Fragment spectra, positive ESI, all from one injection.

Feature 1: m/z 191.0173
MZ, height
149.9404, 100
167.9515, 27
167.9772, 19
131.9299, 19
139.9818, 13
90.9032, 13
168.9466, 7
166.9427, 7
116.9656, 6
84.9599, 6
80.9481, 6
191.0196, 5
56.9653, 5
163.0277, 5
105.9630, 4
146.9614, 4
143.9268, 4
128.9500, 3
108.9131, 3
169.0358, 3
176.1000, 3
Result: Ion formula C5H4N4NaO3+; adduct and structure open. This ion alone may not settle the call. Much of the strong signal is not assigned to this ion. RT 24 s.

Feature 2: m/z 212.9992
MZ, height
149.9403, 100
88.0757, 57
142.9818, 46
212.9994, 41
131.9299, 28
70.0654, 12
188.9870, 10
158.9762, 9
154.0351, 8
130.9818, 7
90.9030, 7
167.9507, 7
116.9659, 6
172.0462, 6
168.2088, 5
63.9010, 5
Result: Likely inorganic or metal-containing ion. Estimated probability 0.80. RT 24 s.

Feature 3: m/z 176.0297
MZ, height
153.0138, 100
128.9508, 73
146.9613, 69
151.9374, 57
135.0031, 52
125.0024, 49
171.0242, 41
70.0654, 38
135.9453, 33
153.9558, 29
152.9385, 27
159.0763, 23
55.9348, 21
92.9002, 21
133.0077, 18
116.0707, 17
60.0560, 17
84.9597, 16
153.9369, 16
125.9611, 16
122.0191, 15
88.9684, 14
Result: No confident formula. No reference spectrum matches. RT 25 s.

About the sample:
Source: Homo sapiens
Mass spectrometer: Q Exactive
Study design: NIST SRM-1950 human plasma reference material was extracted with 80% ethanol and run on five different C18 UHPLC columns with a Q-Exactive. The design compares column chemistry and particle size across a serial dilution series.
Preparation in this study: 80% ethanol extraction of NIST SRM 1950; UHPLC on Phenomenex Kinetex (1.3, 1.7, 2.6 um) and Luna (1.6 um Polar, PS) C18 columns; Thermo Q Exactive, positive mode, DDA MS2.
This injection: dose: dilution factor 25; method: Luna 1.6 um C18 Polar; extract: 80% ethanol; material: serum (NIST SRM 1950)
Study: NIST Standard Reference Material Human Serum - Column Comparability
Tags: GNPS, NIST, Serum, Chromatography
